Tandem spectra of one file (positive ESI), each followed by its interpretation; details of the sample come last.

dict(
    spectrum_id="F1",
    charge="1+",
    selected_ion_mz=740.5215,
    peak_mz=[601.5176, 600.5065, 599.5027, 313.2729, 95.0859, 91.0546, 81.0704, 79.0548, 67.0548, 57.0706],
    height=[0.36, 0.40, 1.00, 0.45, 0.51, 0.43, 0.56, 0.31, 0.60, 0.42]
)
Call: Ion formula C41H75NO8P+; adduct and structure open. Likely class: Glycerophospholipids. Eluted at 3.8 min.
Peaks: 95.0859 C7H11+ | 91.0546 C7H7+ | 81.0704 C6H9+ | 79.0548 C6H7+ | 67.0548 C5H7+ | 57.0706 C4H9+

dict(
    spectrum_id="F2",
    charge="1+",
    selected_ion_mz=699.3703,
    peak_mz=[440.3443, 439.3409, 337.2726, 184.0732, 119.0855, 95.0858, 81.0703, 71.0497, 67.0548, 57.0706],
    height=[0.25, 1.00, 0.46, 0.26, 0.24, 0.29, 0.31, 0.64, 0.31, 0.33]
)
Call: Ion formula probably C32H60O14P+. Eluted at 3.8 min.
Peaks: 184.0732 C9H12O4+• | 119.0855 C9H11+ | 95.0858 C7H11+ | 81.0703 C6H9+ | 71.0497 C4H7O+ | 67.0548 C5H7+ | 57.0706 C4H9+

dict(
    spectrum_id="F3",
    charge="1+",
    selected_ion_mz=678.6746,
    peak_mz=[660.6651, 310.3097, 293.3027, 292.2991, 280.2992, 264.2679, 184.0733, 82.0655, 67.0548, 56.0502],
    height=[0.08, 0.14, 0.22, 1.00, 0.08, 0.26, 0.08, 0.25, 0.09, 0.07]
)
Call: Ion formula C44H88NO3+; adduct and structure open. Eluted at 3.8 min.

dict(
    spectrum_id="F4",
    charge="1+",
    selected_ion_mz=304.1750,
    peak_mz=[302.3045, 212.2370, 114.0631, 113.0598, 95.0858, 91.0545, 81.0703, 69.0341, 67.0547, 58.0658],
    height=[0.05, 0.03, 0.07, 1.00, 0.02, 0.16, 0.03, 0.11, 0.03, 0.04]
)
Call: Likely C=C(C)C(=O)OCCOCCOCCOC(=O)C(=C)C (C14H22O6, [M+NH4]+). Eluted at 3.8 min.
Possible structures for C14H22O6 [M+NH4]+ (probability): C=C(C)C(=O)OCCOCCOCCOC(=O)C(=C)C, p=0.75 | something else, p=0.25
Peaks: 113.0598 C6H9O2+ (piece *CCOC(=O)C(=C)C) | 91.0545 C7H7+ | 69.0341 C4H5O+ (piece *C(=O)C(=C)C)

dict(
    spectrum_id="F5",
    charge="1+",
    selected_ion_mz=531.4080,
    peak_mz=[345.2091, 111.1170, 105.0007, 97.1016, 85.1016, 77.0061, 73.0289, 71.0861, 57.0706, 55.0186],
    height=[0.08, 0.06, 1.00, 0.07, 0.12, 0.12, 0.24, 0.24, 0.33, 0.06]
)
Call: Likely CCCCCCCCCCCCOC(=O)CCSCCC(=O)OCCCCCCC(O)CCCCC or a close isomer (C30H58O5S, [M+H]+). Eluted at 3.8 min.
Possible structures for C30H58O5S [M+H]+ (probability): Didodecyl 3,3'-sulphinylbispropionate, CCCCCCCCCCCCOC(=O)CC[S+]([O-])CCC(=O)OCCCCCCCCCCCC, p=0.30 | CCCCCCCCCCCCOC(=O)CCSCCC(=O)OCCCCCCC(O)CCCCC, p=0.05 | CCCCCCCCCCCCOC(=O)CCSCC(O)C(=O)OCCCCCCCCCCCC, p=0.04 | CC(C)CCCCCCCCCOC(=O)CC[S+]([O-])CCC(=O)OCCCCCCCCCC(C)C (in silico), p=0.03 | CCCCCCCCCCCCOC(=O)CCSCCC(=O)OCCCCCCCCCCCCO (in silico), p=0.03 | something else, p=0.55
Peaks: 345.2091 C18H33O4S+ | 111.1170 C8H15+ | 105.0007 C3H5O2S+ | 97.1016 C7H13+ | 85.1016 C6H13+ | 77.0061 C2H5OS+ | 73.0289 C3H5O2+ | 71.0861 C5H11+ | 57.0706 C4H9+ | 55.0186 C3H3O+

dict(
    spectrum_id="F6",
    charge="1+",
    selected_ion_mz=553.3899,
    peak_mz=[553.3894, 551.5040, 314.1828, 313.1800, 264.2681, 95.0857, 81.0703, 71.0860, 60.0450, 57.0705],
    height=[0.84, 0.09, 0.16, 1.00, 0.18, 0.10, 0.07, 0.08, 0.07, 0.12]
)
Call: Ion formula probably C30H58NaO5S+. A better scan would help confirm this. Eluted at 3.8 min.

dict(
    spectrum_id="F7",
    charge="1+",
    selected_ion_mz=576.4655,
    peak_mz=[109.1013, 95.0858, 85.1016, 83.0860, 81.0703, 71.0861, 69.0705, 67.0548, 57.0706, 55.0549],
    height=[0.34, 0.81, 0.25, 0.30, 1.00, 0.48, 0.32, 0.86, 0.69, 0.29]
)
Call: C32H66NO5S+; most likely C32H62O5S as [M+NH4]+. No structure assigned. Eluted at 3.9 min.
Peaks: 109.1013 C8H13+ | 95.0858 C7H11+ | 85.1016 C6H13+ | 83.0860 C6H11+ | 81.0703 C6H9+ | 71.0861 C5H11+ | 69.0705 C5H9+ | 67.0548 C5H7+ | 57.0706 C4H9+ | 55.0549 C4H7+

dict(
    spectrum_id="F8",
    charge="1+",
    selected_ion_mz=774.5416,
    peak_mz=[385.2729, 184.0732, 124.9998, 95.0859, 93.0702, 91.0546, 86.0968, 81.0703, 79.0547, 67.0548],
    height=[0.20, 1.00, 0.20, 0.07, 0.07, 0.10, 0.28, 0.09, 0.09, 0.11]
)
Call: Ion formula probably C45H77NO7P+. A better scan would help confirm this. Eluted at 3.9 min.
Peaks: 385.2729 C18H42O6P+ | 184.0732 C5H15NO4P+ | 124.9998 C2H6O4P+ | 95.0859 C7H11+ | 93.0702 C7H9+ | 91.0546 C7H7+ | 86.0968 C5H12N+ | 81.0703 C6H9+ | 79.0547 C6H7+ | 67.0548 C5H7+

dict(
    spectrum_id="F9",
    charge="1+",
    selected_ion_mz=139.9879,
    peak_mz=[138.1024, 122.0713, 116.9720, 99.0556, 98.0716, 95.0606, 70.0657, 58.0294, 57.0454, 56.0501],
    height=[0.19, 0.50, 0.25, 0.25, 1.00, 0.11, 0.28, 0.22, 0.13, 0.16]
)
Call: No formula scored well. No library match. Eluted at 3.9 min.

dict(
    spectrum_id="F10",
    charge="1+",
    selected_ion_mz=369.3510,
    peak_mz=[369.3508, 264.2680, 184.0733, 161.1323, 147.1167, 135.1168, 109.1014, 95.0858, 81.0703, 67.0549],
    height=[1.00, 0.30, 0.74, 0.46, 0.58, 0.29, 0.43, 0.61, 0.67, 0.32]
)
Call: Low-mass fragments fit 147.1167 C11H15+, 135.1168 C10H15+, 109.1014 C8H13+, 95.0858 C7H11+, 81.0703 C6H9+, 67.0549 C5H7+. No formula scored well. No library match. Eluted at 4.0 min.

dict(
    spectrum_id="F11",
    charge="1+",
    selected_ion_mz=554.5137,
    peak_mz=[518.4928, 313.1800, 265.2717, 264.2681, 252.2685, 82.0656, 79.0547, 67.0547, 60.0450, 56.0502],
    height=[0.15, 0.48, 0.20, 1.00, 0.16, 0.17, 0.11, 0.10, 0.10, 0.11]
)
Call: Ion formula C34H68NO4+; adduct and structure open. Eluted at 4.0 min.

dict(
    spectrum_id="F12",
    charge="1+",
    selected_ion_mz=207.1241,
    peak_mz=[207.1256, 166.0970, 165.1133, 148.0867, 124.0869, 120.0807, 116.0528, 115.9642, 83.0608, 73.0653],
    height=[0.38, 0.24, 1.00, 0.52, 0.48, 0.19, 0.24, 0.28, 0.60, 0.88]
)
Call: Ion formula probably C10H15N4O+. Eluted at 4.0 min.
Peaks: 207.1256 C10H15N4O+ (precursor) | 166.0970 C8H12N3O+ (loss of C2H3N) | 165.1133 C8H13N4+ (loss of C2H2O) | 148.0867 C8H10N3+ (loss of C2H5NO) | 124.0869 C6H10N3+ (loss of C4H5NO) | 120.0807 C8H10N+ (loss of C2H5N3O) | 83.0608 C4H7N2+ | 73.0653 C4H9O+

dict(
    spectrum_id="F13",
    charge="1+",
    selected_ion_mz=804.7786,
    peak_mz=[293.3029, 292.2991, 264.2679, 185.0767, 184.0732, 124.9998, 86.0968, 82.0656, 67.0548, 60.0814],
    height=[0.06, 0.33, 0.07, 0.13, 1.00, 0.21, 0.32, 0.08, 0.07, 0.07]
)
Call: Low-mass fragments fit 86.0968 C5H12N+, 82.0656 C5H8N+, 67.0548 C5H7+. No formula scored well. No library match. Eluted at 4.0 min.

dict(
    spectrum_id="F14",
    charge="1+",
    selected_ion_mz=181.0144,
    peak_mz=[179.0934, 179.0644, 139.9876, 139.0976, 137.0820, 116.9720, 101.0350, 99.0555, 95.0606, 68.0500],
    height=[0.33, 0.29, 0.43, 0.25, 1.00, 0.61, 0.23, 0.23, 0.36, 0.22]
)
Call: Low-mass fragments fit 101.0350 C3H5N2O2+. No formula scored well. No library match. Eluted at 4.1 min.

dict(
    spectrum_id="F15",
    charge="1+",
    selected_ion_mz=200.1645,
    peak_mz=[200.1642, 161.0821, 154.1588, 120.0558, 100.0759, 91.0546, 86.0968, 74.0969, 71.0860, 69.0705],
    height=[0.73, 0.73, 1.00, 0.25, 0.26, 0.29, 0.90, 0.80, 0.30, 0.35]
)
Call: C11H22NO2+; most likely C11H21NO2 as [M+H]+. No structure assigned. Eluted at 4.1 min.
Peaks: 200.1642 C11H22NO2+ (precursor) | 154.1588 C10H20N+ (loss of CH2O2) | 100.0759 C5H10NO+ | 91.0546 C7H7+ | 86.0968 C5H12N+ | 74.0969 C4H12N+ | 71.0860 C5H11+ | 69.0705 C5H9+

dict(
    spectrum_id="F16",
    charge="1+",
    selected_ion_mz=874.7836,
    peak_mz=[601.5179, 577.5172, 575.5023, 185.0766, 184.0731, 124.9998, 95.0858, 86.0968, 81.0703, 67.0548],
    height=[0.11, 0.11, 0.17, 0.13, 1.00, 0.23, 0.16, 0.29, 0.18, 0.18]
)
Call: Low-mass fragments fit 95.0858 C7H11+, 86.0968 C5H12N+, 81.0703 C6H9+, 67.0548 C5H7+. No formula scored well. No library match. Eluted at 4.2 min.

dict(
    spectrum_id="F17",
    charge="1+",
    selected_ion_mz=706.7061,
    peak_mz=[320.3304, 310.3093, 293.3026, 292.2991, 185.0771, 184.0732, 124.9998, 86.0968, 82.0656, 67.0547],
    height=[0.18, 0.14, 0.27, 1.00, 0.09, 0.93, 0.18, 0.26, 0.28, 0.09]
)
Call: Low-mass fragments fit 86.0968 C5H12N+, 82.0656 C5H8N+, 67.0547 C5H7+. No formula scored well. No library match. Eluted at 4.2 min.

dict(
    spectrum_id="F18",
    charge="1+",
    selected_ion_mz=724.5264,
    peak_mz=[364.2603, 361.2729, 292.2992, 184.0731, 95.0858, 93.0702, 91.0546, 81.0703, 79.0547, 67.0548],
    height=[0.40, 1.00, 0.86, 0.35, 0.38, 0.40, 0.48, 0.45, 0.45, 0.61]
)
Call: Ion formula C41H75NO7P+; adduct and structure open. Eluted at 4.2 min.
Peaks: 184.0731 C5H15NO4P+ | 95.0858 C7H11+ | 93.0702 C7H9+ | 91.0546 C7H7+ | 81.0703 C6H9+ | 79.0547 C6H7+ | 67.0548 C5H7+

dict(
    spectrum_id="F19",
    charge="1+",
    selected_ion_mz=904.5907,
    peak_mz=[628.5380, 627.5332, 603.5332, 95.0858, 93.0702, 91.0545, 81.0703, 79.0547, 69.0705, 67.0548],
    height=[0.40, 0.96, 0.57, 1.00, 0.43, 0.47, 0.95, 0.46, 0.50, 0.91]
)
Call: Ion formula probably C47H87NO13P+. Eluted at 4.2 min.
Peaks: 95.0858 C7H11+ | 93.0702 C7H9+ | 91.0545 C7H7+ | 81.0703 C6H9+ | 79.0547 C6H7+ | 69.0705 C5H9+ | 67.0548 C5H7+

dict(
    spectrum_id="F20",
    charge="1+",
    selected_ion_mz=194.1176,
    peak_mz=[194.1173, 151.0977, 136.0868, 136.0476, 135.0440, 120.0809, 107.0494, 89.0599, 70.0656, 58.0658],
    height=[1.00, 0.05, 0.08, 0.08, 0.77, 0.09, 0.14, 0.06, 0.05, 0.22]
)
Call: C11H16NO2+; most likely C11H15NO2 as [M+H]+. No structure assigned. Eluted at 4.3 min.
Peaks: 194.1173 C11H16NO2+ (precursor) | 135.0440 C8H7O2+ (loss of C3H9N) | 120.0809 C8H10N+ (loss of C3H6O2) | 107.0494 C7H7O+ (loss of C4H9NO) | 70.0656 C4H8N+ | 58.0658 C3H8N+

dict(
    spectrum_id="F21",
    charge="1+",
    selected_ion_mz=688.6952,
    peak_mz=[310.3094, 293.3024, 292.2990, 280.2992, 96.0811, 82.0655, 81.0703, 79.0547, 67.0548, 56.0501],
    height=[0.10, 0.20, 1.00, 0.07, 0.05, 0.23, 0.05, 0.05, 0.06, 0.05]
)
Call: Ion formula probably C46H90NO2+. Eluted at 4.3 min.

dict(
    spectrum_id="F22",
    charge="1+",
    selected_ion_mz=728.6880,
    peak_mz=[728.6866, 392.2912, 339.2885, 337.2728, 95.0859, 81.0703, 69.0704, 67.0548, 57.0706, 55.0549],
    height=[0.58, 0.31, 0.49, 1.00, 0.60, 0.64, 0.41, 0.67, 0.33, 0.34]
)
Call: Tentatively the lipid Cer 46:1;O2 (C46H91NO3, [M+Na]+). Another ion of the same compound would help confirm this. Eluted at 4.3 min.
Peaks: 728.6866 C46H91NNaO3+ (precursor) | 339.2885 C19H40NaO3+ | 337.2728 C19H38NaO3+ | 95.0859 C7H11+ | 81.0703 C6H9+ | 69.0704 C5H9+ | 67.0548 C5H7+ | 57.0706 C4H9+ | 55.0549 C4H7+

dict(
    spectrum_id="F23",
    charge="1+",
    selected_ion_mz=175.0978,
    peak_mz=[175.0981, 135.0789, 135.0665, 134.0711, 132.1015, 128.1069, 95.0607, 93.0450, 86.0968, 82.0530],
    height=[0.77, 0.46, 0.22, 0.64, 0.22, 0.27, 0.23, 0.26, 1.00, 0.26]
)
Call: Ion formula C9H11N4+; adduct and structure open. Eluted at 4.3 min.
Peaks: 175.0981 C9H11N4+ (precursor) | 135.0789 C7H9N3+• | 135.0665 C6H7N4+ (loss of C3H4) | 134.0711 C7H8N3+ (loss of C2H3N) | 95.0607 C5H7N2+ (loss of C4H4N2) | 93.0450 C5H5N2+ (loss of C4H6N2)

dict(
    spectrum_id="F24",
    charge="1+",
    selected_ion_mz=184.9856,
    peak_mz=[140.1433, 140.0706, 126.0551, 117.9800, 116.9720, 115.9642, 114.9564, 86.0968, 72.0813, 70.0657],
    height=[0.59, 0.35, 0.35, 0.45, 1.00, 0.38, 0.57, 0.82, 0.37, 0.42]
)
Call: Likely inorganic or metal-containing ion. A better scan would help confirm this. Eluted at 4.3 min.

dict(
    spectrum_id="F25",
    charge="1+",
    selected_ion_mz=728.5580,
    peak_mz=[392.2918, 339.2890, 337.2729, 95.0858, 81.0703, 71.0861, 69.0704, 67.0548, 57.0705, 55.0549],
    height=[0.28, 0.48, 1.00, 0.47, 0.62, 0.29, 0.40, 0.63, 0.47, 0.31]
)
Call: Ion formula C41H79NO7P+; adduct and structure open. Likely class: Glycerophospholipids. Eluted at 4.4 min.
Peaks: 392.2918 C24H40O4+• | 95.0858 C7H11+ | 81.0703 C6H9+ | 71.0861 C5H11+ | 69.0704 C5H9+ | 67.0548 C5H7+ | 57.0705 C4H9+ | 55.0549 C4H7+

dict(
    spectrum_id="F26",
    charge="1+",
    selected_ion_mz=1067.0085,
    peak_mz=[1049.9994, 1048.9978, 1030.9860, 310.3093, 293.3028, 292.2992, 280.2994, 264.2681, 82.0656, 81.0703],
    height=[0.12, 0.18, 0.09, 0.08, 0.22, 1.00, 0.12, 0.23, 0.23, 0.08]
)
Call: Ion formula C70H132NO5+; adduct and structure open. Eluted at 4.5 min.

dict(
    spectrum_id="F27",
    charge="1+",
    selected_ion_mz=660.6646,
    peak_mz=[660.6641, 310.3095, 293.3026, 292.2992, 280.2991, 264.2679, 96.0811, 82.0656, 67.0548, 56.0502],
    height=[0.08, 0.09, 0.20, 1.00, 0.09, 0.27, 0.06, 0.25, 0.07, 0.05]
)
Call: Ion formula C44H86NO2+; adduct and structure open. Eluted at 4.5 min.

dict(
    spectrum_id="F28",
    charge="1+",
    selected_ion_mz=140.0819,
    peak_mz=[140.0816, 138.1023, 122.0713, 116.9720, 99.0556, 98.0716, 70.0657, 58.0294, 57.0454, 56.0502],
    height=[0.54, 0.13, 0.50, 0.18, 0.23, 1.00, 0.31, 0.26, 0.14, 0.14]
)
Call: C6H10N3O+; most likely C6H9N3O as [M+H]+. No structure assigned. Eluted at 4.6 min.
Peaks: 140.0816 C6H10N3O+ (precursor) | 122.0713 C6H8N3+ (loss of H2O) | 99.0556 C4H7N2O+ (loss of C2H3N) | 98.0716 C4H8N3+ (loss of C2H2O) | 70.0657 C4H8N+ (loss of C2H2N2O) | 58.0294 C2H4NO+ (loss of C4H6N2) | 57.0454 C2H5N2+ (loss of C4H5NO) | 56.0502 C3H6N+ (loss of C3H4N2O)

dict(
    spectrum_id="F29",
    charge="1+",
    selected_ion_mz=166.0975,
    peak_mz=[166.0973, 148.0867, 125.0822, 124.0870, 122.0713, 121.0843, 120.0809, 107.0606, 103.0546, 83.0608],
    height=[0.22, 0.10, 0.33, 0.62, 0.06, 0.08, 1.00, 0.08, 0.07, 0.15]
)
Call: C8H12N3O+; most likely C8H11N3O as [M+H]+. No structure assigned. Eluted at 4.6 min.

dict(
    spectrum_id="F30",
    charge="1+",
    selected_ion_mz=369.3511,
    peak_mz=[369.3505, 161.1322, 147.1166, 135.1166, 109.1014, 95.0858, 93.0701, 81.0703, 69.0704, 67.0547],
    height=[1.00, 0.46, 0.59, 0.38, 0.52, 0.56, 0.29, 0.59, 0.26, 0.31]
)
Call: Low-mass fragments fit 109.1014 C8H13+, 95.0858 C7H11+, 93.0701 C7H9+, 81.0703 C6H9+, 69.0704 C5H9+, 67.0547 C5H7+. No formula scored well. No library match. Eluted at 4.7 min.

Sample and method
MS platform: Q Exactive Plus
Method: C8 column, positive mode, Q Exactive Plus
Run type: pooled QC
Study: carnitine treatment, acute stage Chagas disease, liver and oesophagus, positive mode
